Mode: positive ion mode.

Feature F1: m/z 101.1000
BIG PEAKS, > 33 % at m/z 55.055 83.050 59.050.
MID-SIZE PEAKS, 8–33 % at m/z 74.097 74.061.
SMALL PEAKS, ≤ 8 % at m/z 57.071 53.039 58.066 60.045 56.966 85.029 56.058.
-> No formula scored well. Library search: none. Eluted at 216 s.

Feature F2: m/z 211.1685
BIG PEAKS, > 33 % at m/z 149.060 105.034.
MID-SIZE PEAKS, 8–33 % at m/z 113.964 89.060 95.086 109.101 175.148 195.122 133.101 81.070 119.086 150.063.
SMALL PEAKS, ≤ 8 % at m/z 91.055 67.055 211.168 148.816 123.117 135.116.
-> C13H23O2+; most likely C13H22O2 as [M+H]+. No structure assigned. Eluted at 217 s.

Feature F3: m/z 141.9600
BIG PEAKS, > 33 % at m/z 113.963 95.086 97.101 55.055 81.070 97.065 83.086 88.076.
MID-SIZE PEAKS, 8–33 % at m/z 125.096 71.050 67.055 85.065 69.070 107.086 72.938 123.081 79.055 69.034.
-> No formula scored well. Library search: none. Eluted at 217 s.

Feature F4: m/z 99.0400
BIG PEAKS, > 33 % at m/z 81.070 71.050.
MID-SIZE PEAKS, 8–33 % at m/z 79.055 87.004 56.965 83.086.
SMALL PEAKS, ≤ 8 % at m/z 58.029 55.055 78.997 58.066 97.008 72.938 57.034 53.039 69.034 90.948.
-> No formula scored well. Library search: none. Eluted at 217 s.

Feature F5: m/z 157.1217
BIG PEAKS, > 33 % at m/z 111.968 69.070 [C5H9+ (loss of C4H8O2)] 97.065 [C6H9O+ (loss of C3H8O)] 111.080 [C7H11O+ (loss of C2H6O)] 93.070 [C7H9+ (loss of C2H8O2)] 139.111 [C9H15O+ (loss of H2O)] 121.101 [C9H13+ (loss of 2 H2O)] 95.086 [C7H11+ (loss of C2H6O2)] 81.070 [C6H9+ (loss of C3H8O2)].
MID-SIZE PEAKS, 8–33 % at m/z 139.075 97.101 [C7H13+ (loss of C2H4O2)] 106.992 55.055 [C4H7+ (loss of C5H10O2)] 102.092 115.964 79.055 [C6H7+ (loss of C3H10O2)] 157.122 [C9H17O2+ precursor] 83.050 [C5H7O+ (loss of C4H10O)].
-> C9H17O2+; most likely C9H16O2 as [M+H]+. No structure assigned. Eluted at 218 s.
Chance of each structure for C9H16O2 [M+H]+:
  0.11 Delta-nonalactone, CCCCC1CCCC(=O)O1
  0.07 Hept-trans-2-en-1-yl acetate, CCCCC=CCOC(C)=O
  0.07 Allyl hexanoate, C=CCOC(=O)CCCCC
  0.04 hex-2-en-1-yl propanoate, CCCC=CCOC(=O)CC
  0.71 something else

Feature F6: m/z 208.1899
BIG PEAKS, > 33 % at m/z 73.065 [C4H9O+ (loss of C6H17NO2)].
MID-SIZE PEAKS, 8–33 % at m/z 59.050 [C3H7O+ (loss of C7H19NO2)] 74.069 166.956 144.958.
SMALL PEAKS, ≤ 8 % at m/z 161.960 101.060 [C5H9O2+ (loss of C5H17NO)] 123.080 162.969 133.101 190.167 107.085 125.018 89.060.
-> C10H26NO3+; most likely C10H22O3 as [M+NH4]+. No structure assigned. This scan alone may not settle the call. Eluted at 218 s.

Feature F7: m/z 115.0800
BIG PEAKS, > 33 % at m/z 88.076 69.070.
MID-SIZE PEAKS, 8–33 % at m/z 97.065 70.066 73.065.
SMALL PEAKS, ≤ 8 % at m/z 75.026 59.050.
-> No formula scored well. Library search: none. Eluted at 219 s.

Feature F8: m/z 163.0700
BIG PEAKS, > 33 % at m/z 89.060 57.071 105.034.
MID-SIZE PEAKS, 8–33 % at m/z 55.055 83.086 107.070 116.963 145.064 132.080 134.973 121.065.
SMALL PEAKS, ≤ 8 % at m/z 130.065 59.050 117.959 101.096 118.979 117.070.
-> Low-mass fragments fit 107.070 C4H11O3+, 89.060 C4H9O2+. Possible markers: 89.060 (polyethylene glycol unit). No formula scored well. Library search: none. Eluted at 220 s.

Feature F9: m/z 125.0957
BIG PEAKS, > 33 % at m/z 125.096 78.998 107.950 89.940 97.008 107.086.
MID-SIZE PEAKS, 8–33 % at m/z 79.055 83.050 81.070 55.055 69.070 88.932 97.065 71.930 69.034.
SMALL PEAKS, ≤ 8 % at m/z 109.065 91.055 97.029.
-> Ion formula C8H13O+; adduct and structure open. This scan alone may not settle the call. Some main peaks are unassigned, so the spectrum may be mixed. Eluted at 220 s.

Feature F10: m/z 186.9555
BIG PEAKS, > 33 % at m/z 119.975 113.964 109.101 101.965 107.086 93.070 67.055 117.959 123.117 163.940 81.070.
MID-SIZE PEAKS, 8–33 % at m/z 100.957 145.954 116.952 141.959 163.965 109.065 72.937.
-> Reads as inorganic or metal-containing ion. Eluted at 220 s.

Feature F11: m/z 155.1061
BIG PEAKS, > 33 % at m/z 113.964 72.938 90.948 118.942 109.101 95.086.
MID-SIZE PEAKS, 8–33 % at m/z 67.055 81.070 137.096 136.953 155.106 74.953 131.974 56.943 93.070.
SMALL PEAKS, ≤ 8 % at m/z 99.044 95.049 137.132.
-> C9H15O2+; most likely C9H14O2 as [M+H]+. No structure assigned. Some main peaks are unassigned, so the spectrum may be mixed. Eluted at 221 s.

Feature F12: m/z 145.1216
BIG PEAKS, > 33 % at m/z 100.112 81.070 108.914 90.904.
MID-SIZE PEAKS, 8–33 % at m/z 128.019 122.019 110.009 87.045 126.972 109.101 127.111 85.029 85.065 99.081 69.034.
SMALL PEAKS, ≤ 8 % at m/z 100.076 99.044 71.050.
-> C8H17O2+; most likely C8H16O2 as [M+H]+. No structure assigned. Some main peaks are unassigned, so the spectrum may be mixed. Eluted at 222 s.

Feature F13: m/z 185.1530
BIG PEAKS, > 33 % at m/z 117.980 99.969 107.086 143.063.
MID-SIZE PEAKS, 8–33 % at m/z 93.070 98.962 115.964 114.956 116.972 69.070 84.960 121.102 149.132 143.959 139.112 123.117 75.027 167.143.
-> C11H21O2+; most likely C11H20O2 as [M+H]+. No structure assigned. Some main peaks are unassigned, so the spectrum may be mixed. Eluted at 222 s.

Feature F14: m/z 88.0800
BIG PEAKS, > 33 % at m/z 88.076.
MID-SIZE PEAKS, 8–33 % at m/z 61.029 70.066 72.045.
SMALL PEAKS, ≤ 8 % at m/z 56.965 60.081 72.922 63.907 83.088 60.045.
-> No formula scored well. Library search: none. Eluted at 223 s.

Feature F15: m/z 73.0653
BIG PEAKS, > 33 % at m/z 55.055 [C4H7+ (loss of H2O)] 73.065 [C4H9O+ precursor].
SMALL PEAKS, ≤ 8 % at m/z 53.039.
-> Tentative composition C4H9O+. Eluted at 224 s.
Chance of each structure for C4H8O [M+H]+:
  0.18 2-methylpropanal, CC(C)C=O
  0.14 Butanone, CCC(C)=O
  0.06 Butanal, CCCC=O
  0.62 something else

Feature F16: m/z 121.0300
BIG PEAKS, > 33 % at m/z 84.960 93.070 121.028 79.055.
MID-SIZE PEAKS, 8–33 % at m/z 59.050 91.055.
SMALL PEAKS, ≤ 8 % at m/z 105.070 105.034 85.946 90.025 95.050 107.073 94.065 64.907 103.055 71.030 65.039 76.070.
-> Tentative composition C7H5O2+. Some main peaks are unassigned, so the spectrum may be mixed. Eluted at 225 s.

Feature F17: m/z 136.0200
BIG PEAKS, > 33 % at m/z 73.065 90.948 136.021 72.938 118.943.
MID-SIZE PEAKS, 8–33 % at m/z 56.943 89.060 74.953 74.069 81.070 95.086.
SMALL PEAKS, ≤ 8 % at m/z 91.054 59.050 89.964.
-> Low-mass fragments fit 59.050 C3H7O+. No formula scored well. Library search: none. Eluted at 226 s.

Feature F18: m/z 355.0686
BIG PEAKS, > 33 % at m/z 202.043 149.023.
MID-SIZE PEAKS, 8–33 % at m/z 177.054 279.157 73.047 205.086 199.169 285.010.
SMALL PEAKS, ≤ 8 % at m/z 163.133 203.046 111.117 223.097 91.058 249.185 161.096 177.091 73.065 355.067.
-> Reads as siloxane background ion. This scan alone may not settle the call. Eluted at 226 s.

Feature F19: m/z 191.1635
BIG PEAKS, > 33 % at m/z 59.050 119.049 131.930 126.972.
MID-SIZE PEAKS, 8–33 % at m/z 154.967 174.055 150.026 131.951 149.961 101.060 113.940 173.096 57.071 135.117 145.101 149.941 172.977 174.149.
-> C10H23O3+; most likely C10H22O3 as [M+H]+. No structure assigned. Some main peaks are unassigned, so the spectrum may be mixed. Eluted at 227 s.

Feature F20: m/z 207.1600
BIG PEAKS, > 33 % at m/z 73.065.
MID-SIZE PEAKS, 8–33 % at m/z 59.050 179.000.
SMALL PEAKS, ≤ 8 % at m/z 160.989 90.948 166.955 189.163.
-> Low-mass fragments fit 73.065 C4H9O+, 59.050 C3H7O+. No formula scored well. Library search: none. Eluted at 228 s.

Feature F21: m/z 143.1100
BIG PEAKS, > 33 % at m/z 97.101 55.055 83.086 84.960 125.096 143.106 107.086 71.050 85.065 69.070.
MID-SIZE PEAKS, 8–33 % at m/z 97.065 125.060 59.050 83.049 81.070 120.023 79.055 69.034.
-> No formula scored well. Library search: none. Eluted at 230 s.

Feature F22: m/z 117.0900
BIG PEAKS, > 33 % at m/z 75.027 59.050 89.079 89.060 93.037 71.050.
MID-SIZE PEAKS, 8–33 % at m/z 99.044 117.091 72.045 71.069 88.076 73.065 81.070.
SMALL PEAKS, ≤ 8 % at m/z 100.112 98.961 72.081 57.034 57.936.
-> Ion formula C6H13O2+; adduct and structure open. Some main peaks are unassigned, so the spectrum may be mixed. Eluted at 232 s.

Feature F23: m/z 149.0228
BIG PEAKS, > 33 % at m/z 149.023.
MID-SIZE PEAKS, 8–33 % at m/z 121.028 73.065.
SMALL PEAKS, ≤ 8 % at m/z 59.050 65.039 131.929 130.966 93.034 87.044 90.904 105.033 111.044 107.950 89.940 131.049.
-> Ion formula C8H5O3+; adduct and structure open. Eluted at 232 s.

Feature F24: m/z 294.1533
BIG PEAKS, > 33 % at m/z 157.049 [C7H9O4+ (loss of C5H15NO3)].
MID-SIZE PEAKS, 8–33 % at m/z 115.039 [C5H7O3+ (loss of C7H17NO4)] 129.018 [C5H5O4+ (loss of C7H19NO3)].
SMALL PEAKS, ≤ 8 % at m/z 133.049 [C5H9O4+ (loss of C7H15NO3)] 158.053 105.019 139.003.
-> [M+NH4]+ of C12H20O7, probably Triethyl citrate, CCOC(=O)CC(O)(CC(=O)OCC)C(=O)OCC. Class: Carboxylic acids and derivatives. Eluted at 234 s.
Chance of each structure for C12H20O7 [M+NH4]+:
  0.88 Triethyl citrate, CCOC(=O)CC(O)(CC(=O)OCC)C(=O)OCC
  0.12 something else

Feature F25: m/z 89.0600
BIG PEAKS, > 33 % at m/z 61.029 [C2H5O2+ (loss of C2H4)] 72.045.
MID-SIZE PEAKS, 8–33 % at m/z 72.081.
-> [M+H]+ of C4H8O2; best candidate, uncertain: Ethyl acetate, CCOC(C)=O. This scan alone may not settle the call. Eluted at 234 s.
Chance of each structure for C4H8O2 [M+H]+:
  0.66 Ethyl acetate, CCOC(C)=O
  0.34 something else

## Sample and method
Listed for the study as a whole: Bacteria, Fungi
Mass spectrometer: Q Exactive Plus
Study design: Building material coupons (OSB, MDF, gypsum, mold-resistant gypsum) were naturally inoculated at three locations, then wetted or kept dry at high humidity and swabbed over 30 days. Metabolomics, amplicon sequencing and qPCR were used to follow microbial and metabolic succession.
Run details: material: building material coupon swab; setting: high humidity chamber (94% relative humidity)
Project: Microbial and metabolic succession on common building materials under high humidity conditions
